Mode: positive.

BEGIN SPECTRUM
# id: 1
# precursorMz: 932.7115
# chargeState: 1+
1) 86.0970 = 73 [C5H12N+]
2) 184.0736 = 999 [C5H15NO4P+]
END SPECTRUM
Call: Ion formula probably C55H99NO8P+. tR 12.7 min.

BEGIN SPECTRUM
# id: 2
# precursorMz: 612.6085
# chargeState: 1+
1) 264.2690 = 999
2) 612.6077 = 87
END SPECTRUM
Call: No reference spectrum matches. Tentative formulas, best first: C42H78NO+ (76% of fragment height). tR 12.7 min.

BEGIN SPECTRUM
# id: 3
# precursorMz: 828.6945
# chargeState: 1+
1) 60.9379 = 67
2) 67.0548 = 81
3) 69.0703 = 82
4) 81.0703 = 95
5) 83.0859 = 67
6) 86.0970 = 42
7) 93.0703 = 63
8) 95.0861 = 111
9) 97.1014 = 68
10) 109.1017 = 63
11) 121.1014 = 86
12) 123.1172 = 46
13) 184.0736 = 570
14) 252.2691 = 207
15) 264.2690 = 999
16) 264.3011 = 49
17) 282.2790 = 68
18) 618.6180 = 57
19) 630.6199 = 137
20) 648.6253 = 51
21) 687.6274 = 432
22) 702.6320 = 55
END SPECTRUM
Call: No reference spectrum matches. No formula scored well. Small ions: 121.1014 C9H13+, 109.1017 C8H13+, 97.1014 C7H13+, 95.0861 C7H11+, 93.0703 C7H9+, 83.0859 C6H11+, 81.0703 C6H9+, 69.0703 C5H9+, 67.0548 C5H7+. tR 12.7 min.

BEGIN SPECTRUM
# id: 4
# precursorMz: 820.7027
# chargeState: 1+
1) 184.0735 = 231 [C9H12O4+•]
2) 252.2688 = 112 [C17H34N+]
3) 264.2688 = 999 [C18H34N+]
4) 282.2792 = 91
END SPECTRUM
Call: Tentatively the lipid HexCer 44:2;O2 (C50H95NO8, [M+H-H2O]+). tR 12.8 min.

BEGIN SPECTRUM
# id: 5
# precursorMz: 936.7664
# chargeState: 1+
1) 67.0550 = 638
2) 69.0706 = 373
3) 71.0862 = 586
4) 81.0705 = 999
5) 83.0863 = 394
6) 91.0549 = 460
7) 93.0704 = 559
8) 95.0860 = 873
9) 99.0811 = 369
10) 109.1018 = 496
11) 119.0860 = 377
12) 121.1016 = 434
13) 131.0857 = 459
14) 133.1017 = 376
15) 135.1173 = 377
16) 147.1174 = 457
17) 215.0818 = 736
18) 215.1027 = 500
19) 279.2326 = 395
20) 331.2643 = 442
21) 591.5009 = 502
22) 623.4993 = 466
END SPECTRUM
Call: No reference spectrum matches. No formula scored well. Small ions: 147.1174 C11H15+, 135.1173 C10H15+, 133.1017 C10H13+, 131.0857 C10H11+, 121.1016 C9H13+, 119.0860 C9H11+, 109.1018 C8H13+, 99.0811 C6H11O+, 95.0860 C7H11+, 93.0704 C7H9+, 91.0549 C7H7+, 83.0863 C6H11+, 81.0705 C6H9+, 71.0862 C5H11+, 69.0706 C5H9+, 67.0550 C5H7+. Often a marker: 91.0549 (benzyl or tropylium); isomers are possible. tR 12.8 min.

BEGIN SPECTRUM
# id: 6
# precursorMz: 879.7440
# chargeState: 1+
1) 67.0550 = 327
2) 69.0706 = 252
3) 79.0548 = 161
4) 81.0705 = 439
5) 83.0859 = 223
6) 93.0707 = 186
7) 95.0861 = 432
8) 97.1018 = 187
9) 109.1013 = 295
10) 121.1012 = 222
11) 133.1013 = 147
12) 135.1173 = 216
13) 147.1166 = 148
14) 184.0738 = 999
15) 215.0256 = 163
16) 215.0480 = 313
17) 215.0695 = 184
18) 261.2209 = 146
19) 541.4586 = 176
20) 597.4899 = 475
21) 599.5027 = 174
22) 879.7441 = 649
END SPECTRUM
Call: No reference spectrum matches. No formula scored well. Small ions: 135.1173 C10H15+, 133.1013 C10H13+, 121.1012 C9H13+, 109.1013 C8H13+, 97.1018 C7H13+, 95.0861 C7H11+, 93.0707 C7H9+, 83.0859 C6H11+, 81.0705 C6H9+, 79.0548 C6H7+, 69.0706 C5H9+, 67.0550 C5H7+. tR 12.8 min.

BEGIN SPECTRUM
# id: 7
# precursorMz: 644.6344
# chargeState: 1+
1) 250.2532 = 93 [C17H32N+]
2) 264.2690 = 82 [C18H34N+]
3) 266.2842 = 87
4) 278.2845 = 999 [C19H36N+]
5) 296.2952 = 132 [C19H38NO+]
6) 644.6349 = 56 [C43H82NO2+ precursor]
END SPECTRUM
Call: Composition C43H82NO2+; not identified further. Class: Sphingolipids. A better scan would help confirm this. tR 12.9 min.

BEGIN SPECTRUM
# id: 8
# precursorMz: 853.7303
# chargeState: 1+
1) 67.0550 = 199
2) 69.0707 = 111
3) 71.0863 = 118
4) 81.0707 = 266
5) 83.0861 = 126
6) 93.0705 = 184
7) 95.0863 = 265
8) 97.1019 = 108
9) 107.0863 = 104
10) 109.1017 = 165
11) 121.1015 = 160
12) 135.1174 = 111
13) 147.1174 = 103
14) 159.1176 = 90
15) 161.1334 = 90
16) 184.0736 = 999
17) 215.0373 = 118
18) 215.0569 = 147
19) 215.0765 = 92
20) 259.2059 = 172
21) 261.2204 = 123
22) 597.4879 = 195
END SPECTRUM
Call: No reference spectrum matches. No formula scored well. Small ions: 161.1334 C12H17+, 159.1176 C12H15+, 147.1174 C11H15+, 135.1174 C10H15+, 121.1015 C9H13+, 109.1017 C8H13+, 107.0863 C8H11+, 97.1019 C7H13+, 95.0863 C7H11+, 93.0705 C7H9+, 83.0861 C6H11+, 81.0707 C6H9+, 71.0863 C5H11+, 69.0707 C5H9+, 67.0550 C5H7+. tR 12.9 min.

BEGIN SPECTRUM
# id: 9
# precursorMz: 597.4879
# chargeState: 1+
1) 55.0550 = 173 [C4H7+]
2) 67.0550 = 799 [C5H7+]
3) 69.0706 = 260 [C5H9+]
4) 79.0549 = 435 [C6H7+]
5) 81.0705 = 999 [C6H9+]
6) 83.0862 = 211 [C6H11+]
7) 91.0547 = 180 [C7H7+]
8) 93.0705 = 706 [C7H9+]
9) 95.0861 = 898 [C7H11+]
10) 105.0705 = 153 [C8H9+]
11) 107.0860 = 405 [C8H11+]
12) 109.1016 = 375 [C8H13+]
13) 119.0859 = 220 [C9H11+]
14) 121.1015 = 521 [C9H13+]
15) 123.1172 = 213 [C9H15+]
16) 133.1016 = 235 [C10H13+]
17) 135.1171 = 348 [C10H15+]
18) 147.1172 = 146 [C11H15+]
19) 149.1327 = 171 [C11H17+]
20) 161.1332 = 146 [C12H17+]
21) 215.0488 = 170
22) 597.4884 = 709 [C39H65O4+ precursor]
END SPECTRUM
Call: Ion formula probably C39H65O4+. tR 12.9 min.

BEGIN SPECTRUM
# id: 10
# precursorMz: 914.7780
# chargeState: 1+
1) 67.0549 = 913 [C5H7+]
2) 79.0549 = 726 [C6H7+]
3) 81.0705 = 999 [C6H9+]
4) 91.0549 = 834 [C7H7+]
5) 93.0705 = 820 [C7H9+]
6) 95.0860 = 946 [C7H11+]
7) 105.0703 = 572 [C8H9+]
8) 107.0860 = 640 [C8H11+]
9) 109.1016 = 438 [C8H13+]
10) 117.0703 = 456 [C9H9+]
11) 119.0862 = 735 [C9H11+]
12) 121.1016 = 692 [C9H13+]
13) 131.0859 = 522 [C10H11+]
14) 133.1015 = 410 [C10H13+]
15) 135.1169 = 364 [C10H15+]
16) 145.1013 = 399 [C11H13+]
17) 147.1172 = 446 [C11H15+]
18) 159.1171 = 381 [C12H15+]
19) 161.1325 = 483 [C12H17+]
20) 215.0495 = 459
21) 215.0700 = 631
22) 595.4716 = 572
END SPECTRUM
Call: Ion formula probably C57H104NO7+. The spectrum may be mixed. tR 13.1 min.

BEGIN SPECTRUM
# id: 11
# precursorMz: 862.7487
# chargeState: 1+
1) 67.0551 = 598 [C5H7+]
2) 69.0706 = 506 [C5H9+]
3) 79.0551 = 746 [C6H7+]
4) 81.0705 = 936 [C6H9+]
5) 83.0859 = 429 [C6H11+]
6) 91.0548 = 745 [C7H7+]
7) 93.0704 = 948 [C7H9+]
8) 95.0861 = 999 [C7H11+]
9) 105.0706 = 501 [C8H9+]
10) 107.0861 = 447 [C8H11+]
11) 109.1013 = 452 [C8H13+]
12) 119.0858 = 799 [C9H11+]
13) 121.1015 = 914 [C9H13+]
14) 131.0860 = 360 [C10H11+]
15) 133.1015 = 476 [C10H13+]
16) 135.1169 = 427 [C10H15+]
17) 147.1173 = 401 [C11H15+]
18) 161.1325 = 566 [C12H17+]
19) 339.2908 = 299 [C21H39O3+]
20) 549.4857 = 511
21) 569.4594 = 596
22) 597.4913 = 768
END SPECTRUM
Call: Ion formula probably C53H100NO7+. The spectrum may be mixed. tR 13.1 min.

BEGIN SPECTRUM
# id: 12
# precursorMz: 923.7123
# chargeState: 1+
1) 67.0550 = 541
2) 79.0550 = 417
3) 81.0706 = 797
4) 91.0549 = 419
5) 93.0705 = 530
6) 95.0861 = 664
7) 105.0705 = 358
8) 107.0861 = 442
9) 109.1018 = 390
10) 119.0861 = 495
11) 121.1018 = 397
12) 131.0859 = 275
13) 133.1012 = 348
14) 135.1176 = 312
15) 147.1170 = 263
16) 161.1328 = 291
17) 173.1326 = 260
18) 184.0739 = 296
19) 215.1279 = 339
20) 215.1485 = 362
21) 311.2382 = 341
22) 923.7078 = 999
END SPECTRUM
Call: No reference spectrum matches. No formula scored well. Small ions: 173.1326 C13H17+, 161.1328 C12H17+, 147.1170 C11H15+, 135.1176 C10H15+, 133.1012 C10H13+, 131.0859 C10H11+, 121.1018 C9H13+, 119.0861 C9H11+, 109.1018 C8H13+, 107.0861 C8H11+, 105.0705 C8H9+, 95.0861 C7H11+, 93.0705 C7H9+, 91.0549 C7H7+, 81.0706 C6H9+, 79.0550 C6H7+, 67.0550 C5H7+. Often a marker: 91.0549 (benzyl or tropylium); isomers are possible. tR 13.3 min.

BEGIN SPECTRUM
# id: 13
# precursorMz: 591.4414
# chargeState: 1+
1) 55.0551 = 272 [C4H7+]
2) 57.0707 = 321 [C4H9+]
3) 67.0550 = 817 [C5H7+]
4) 69.0706 = 363 [C5H9+]
5) 71.0862 = 311 [C5H11+]
6) 79.0549 = 730 [C6H7+]
7) 81.0706 = 898 [C6H9+]
8) 83.0862 = 319 [C6H11+]
9) 91.0549 = 999 [C7H7+]
10) 93.0705 = 840 [C7H9+]
11) 95.0861 = 966 [C7H11+]
12) 105.0705 = 713 [C8H9+]
13) 107.0861 = 441 [C8H11+]
14) 109.1017 = 451 [C8H13+]
15) 117.0702 = 268 [C9H9+]
16) 119.0860 = 916 [C9H11+]
17) 121.1015 = 530 [C9H13+]
18) 131.0858 = 293 [C10H11+]
19) 133.1014 = 539 [C10H13+]
20) 135.1171 = 291 [C10H15+]
21) 161.1329 = 564 [C12H17+]
22) 215.0595 = 387
END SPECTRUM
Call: Ion formula probably C37H60NaO4+. This ion alone may not settle the call. tR 13.4 min.

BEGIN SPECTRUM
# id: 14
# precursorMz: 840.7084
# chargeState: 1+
1) 67.0549 = 321 [C5H7+]
2) 69.0705 = 173 [C5H9+]
3) 71.0861 = 147 [C5H11+]
4) 79.0548 = 219 [C6H7+]
5) 81.0707 = 401 [C6H9+]
6) 83.0861 = 109 [C6H11+]
7) 93.0704 = 330 [C7H9+]
8) 95.0860 = 432 [C7H11+]
9) 107.0858 = 145 [C8H11+]
10) 109.1019 = 257 [C8H13+]
11) 119.0857 = 147 [C9H11+]
12) 121.1015 = 326 [C9H13+]
13) 123.1172 = 150 [C9H15+]
14) 135.1168 = 285 [C10H15+]
15) 147.1166 = 115 [C11H15+]
16) 149.1327 = 128 [C11H17+]
17) 161.1327 = 112 [C12H17+]
18) 211.2056 = 147
19) 261.2215 = 212 [C18H29O+]
20) 301.6861 = 113
21) 545.4576 = 999 [C35H61O4+]
22) 595.4697 = 287
END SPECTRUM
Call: Ion formula probably C53H94NO6+. tR 13.5 min.

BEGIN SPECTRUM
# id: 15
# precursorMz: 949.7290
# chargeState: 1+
1) 67.0550 = 692 [C5H7+]
2) 79.0551 = 500 [C6H7+]
3) 81.0706 = 822 [C6H9+]
4) 91.0550 = 521 [C7H7+]
5) 93.0704 = 573 [C7H9+]
6) 95.0861 = 693 [C7H11+]
7) 105.0707 = 396 [C8H9+]
8) 107.0863 = 417 [C8H11+]
9) 109.1016 = 413 [C8H13+]
10) 119.0864 = 466 [C9H11+]
11) 121.1012 = 433 [C9H13+]
12) 131.0856 = 575 [C10H11+]
13) 133.1015 = 408 [C10H13+]
14) 135.1172 = 362 [C10H15+]
15) 145.1013 = 481 [C11H13+]
16) 159.1172 = 429 [C12H15+]
17) 201.1638 = 443 [C15H21+]
18) 267.2113 = 370 [C20H27+]
19) 285.2214 = 397 [C20H29O+]
20) 311.2369 = 473
21) 337.2730 = 375
22) 949.7284 = 999 [C63H97O6+ precursor]
END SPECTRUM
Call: Ion formula probably C63H97O6+. This ion alone may not settle the call. tR 13.5 min.

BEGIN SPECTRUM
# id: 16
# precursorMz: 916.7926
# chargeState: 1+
1) 67.0550 = 690 [C5H7+]
2) 69.0707 = 321 [C5H9+]
3) 79.0549 = 553 [C6H7+]
4) 81.0705 = 999 [C6H9+]
5) 91.0548 = 425 [C7H7+]
6) 93.0704 = 719 [C7H9+]
7) 95.0861 = 829 [C7H11+]
8) 105.0705 = 370 [C8H9+]
9) 107.0859 = 440 [C8H11+]
10) 109.1017 = 426 [C8H13+]
11) 117.0704 = 241 [C9H9+]
12) 119.0863 = 390 [C9H11+]
13) 121.1018 = 502 [C9H13+]
14) 131.0858 = 352 [C10H11+]
15) 133.1019 = 364 [C10H13+]
16) 135.1170 = 430 [C10H15+]
17) 145.1013 = 303 [C11H13+]
18) 149.1329 = 233 [C11H17+]
19) 161.1333 = 326 [C12H17+]
20) 571.4749 = 248 [C37H63O4+]
21) 597.4852 = 349
22) 621.4856 = 254
END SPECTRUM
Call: Ion C57H106NO7+, likely [M+NH4]+ of C57H102O7; structure open. The spectrum may be mixed. tR 13.5 min.

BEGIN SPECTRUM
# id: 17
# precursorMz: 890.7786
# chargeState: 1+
1) 67.0550 = 733 [C5H7+]
2) 69.0705 = 357 [C5H9+]
3) 71.0862 = 267 [C5H11+]
4) 79.0549 = 562 [C6H7+]
5) 81.0705 = 838 [C6H9+]
6) 91.0547 = 505 [C7H7+]
7) 93.0705 = 667 [C7H9+]
8) 95.0862 = 999 [C7H11+]
9) 105.0703 = 362 [C8H9+]
10) 107.0862 = 469 [C8H11+]
11) 109.1018 = 525 [C8H13+]
12) 119.0863 = 480 [C9H11+]
13) 121.1015 = 890 [C9H13+]
14) 123.1172 = 267 [C9H15+]
15) 131.0861 = 271 [C10H11+]
16) 133.1014 = 309 [C10H13+]
17) 135.1168 = 429 [C10H15+]
18) 147.1167 = 344 [C11H15+]
19) 159.1172 = 324 [C12H15+]
20) 161.1327 = 390 [C12H17+]
21) 545.4564 = 288
22) 595.4727 = 589
END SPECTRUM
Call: Ion C55H104NO7+, likely [M+NH4]+ of C55H100O7; structure open. A better scan would help confirm this. The spectrum may be mixed. tR 13.5 min.

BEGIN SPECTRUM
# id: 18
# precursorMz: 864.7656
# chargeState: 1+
1) 67.0550 = 659 [C5H7+]
2) 69.0707 = 359 [C5H9+]
3) 71.0862 = 600 [C5H11+]
4) 79.0549 = 429 [C6H7+]
5) 81.0705 = 910 [C6H9+]
6) 83.0860 = 435 [C6H11+]
7) 85.1019 = 391 [C6H13+]
8) 91.0549 = 356 [C7H7+]
9) 93.0704 = 715 [C7H9+]
10) 95.0861 = 999 [C7H11+]
11) 105.0704 = 362 [C8H9+]
12) 107.0861 = 321 [C8H11+]
13) 109.1017 = 519 [C8H13+]
14) 119.0859 = 375 [C9H11+]
15) 121.1014 = 743 [C9H13+]
16) 133.1015 = 408 [C10H13+]
17) 135.1170 = 445 [C10H15+]
18) 147.1168 = 477 [C11H15+]
19) 279.2339 = 300 [C18H31O2+]
20) 551.5031 = 826
21) 591.5009 = 846 [C37H67O5+]
22) 599.5056 = 539
END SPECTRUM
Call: Ion C53H102NO7+, likely [M+NH4]+ of C53H98O7; structure open. The spectrum may be mixed. tR 13.5 min.

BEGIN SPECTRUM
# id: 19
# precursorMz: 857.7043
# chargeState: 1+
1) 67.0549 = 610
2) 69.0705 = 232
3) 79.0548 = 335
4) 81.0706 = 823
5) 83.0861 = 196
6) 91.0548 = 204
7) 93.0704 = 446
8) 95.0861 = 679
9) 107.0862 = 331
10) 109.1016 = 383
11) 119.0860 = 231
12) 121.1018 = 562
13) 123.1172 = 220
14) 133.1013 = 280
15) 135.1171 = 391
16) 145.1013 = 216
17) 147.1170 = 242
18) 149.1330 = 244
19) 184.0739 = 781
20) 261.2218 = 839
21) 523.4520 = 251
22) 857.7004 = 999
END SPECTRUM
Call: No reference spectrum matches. No formula scored well. Small ions: 149.1330 C11H17+, 147.1170 C11H15+, 145.1013 C11H13+, 135.1171 C10H15+, 133.1013 C10H13+, 123.1172 C9H15+, 121.1018 C9H13+, 119.0860 C9H11+, 109.1016 C8H13+, 107.0862 C8H11+, 95.0861 C7H11+, 93.0704 C7H9+, 91.0548 C7H7+, 83.0861 C6H11+, 81.0706 C6H9+, 79.0548 C6H7+, 69.0705 C5H9+, 67.0549 C5H7+. Often a marker: 91.0548 (benzyl or tropylium); isomers are possible. tR 13.5 min.

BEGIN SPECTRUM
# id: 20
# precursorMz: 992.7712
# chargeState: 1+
1) 69.0707 = 190 [C5H9+]
2) 79.0549 = 470 [C6H7+]
3) 81.0705 = 802 [C6H9+]
4) 91.0549 = 592 [C7H7+]
5) 93.0705 = 604 [C7H9+]
6) 95.0858 = 649 [C7H11+]
7) 105.0705 = 462 [C8H9+]
8) 107.0862 = 261 [C8H11+]
9) 109.1017 = 324 [C8H13+]
10) 117.0706 = 279 [C9H9+]
11) 119.0858 = 458 [C9H11+]
12) 121.1015 = 266 [C9H13+]
13) 131.0856 = 393 [C10H11+]
14) 133.1016 = 270 [C10H13+]
15) 135.1176 = 164 [C10H15+]
16) 143.0860 = 173 [C11H11+]
17) 145.1019 = 274 [C11H13+]
18) 147.1172 = 181 [C11H15+]
19) 159.1175 = 242 [C12H15+]
20) 161.1329 = 166 [C12H17+]
21) 171.1174 = 229 [C13H15+]
22) 647.5030 = 999
END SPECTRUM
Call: Composition C65H102NO6+; not identified further. Class: Glycerolipids. tR 13.6 min.

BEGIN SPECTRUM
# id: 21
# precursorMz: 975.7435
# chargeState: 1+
1) 79.0550 = 423 [C6H7+]
2) 81.0706 = 948 [C6H9+]
3) 91.0547 = 501 [C7H7+]
4) 93.0704 = 646 [C7H9+]
5) 95.0860 = 839 [C7H11+]
6) 105.0704 = 494 [C8H9+]
7) 107.0857 = 381 [C8H11+]
8) 109.1018 = 421 [C8H13+]
9) 117.0698 = 393 [C9H9+]
10) 119.0860 = 536 [C9H11+]
11) 121.1016 = 502 [C9H13+]
12) 131.0859 = 605 [C10H11+]
13) 133.1013 = 484 [C10H13+]
14) 135.1171 = 368 [C10H15+]
15) 145.1011 = 376 [C11H13+]
16) 171.1174 = 300 [C13H15+]
17) 185.1331 = 314 [C14H17+]
18) 293.2269 = 513 [C22H29+]
19) 311.2377 = 999 [C22H31O+]
20) 337.2746 = 505 [C21H37O3+]
21) 647.5062 = 448 [C43H67O4+]
22) 975.7466 = 963 [C65H99O6+ precursor]
END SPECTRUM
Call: Ion formula probably C65H99O6+. tR 13.6 min.

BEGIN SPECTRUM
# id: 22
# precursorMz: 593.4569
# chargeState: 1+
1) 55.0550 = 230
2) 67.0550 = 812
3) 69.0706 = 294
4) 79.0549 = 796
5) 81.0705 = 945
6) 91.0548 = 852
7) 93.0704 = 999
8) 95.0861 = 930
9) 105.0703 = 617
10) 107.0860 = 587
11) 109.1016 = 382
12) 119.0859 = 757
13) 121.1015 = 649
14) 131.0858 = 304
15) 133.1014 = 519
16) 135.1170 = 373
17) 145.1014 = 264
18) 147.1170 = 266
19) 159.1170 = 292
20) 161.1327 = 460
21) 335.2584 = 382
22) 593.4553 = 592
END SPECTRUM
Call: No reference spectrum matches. No formula scored well. Small ions: 161.1327 C12H17+, 159.1170 C12H15+, 147.1170 C11H15+, 145.1014 C11H13+, 135.1170 C10H15+, 133.1014 C10H13+, 131.0858 C10H11+, 121.1015 C9H13+, 119.0859 C9H11+, 109.1016 C8H13+, 107.0860 C8H11+, 105.0703 C8H9+, 95.0861 C7H11+, 93.0704 C7H9+, 91.0548 C7H7+, 81.0705 C6H9+, 79.0549 C6H7+, 69.0706 C5H9+, 67.0550 C5H7+, 55.0550 C4H7+. Often a marker: 91.0548 (benzyl or tropylium); isomers are possible. tR 13.6 min.

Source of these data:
Sample origin: Danio rerio
Acquired on: Thermo Q Exactive HF-X Orbitrap
Preparation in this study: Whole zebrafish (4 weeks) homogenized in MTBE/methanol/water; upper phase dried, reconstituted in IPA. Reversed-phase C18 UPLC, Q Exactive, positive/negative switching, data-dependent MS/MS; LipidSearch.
Sample metadata: method: reversed phase C18, positive/negative switching, lipidomics; time: 4 weeks; material: muscle; genotype: wild type; chromatography: Reversed phase; ACQUITY UPLC BEH C18 (100 x 2.1mm,1.7um)
Dataset: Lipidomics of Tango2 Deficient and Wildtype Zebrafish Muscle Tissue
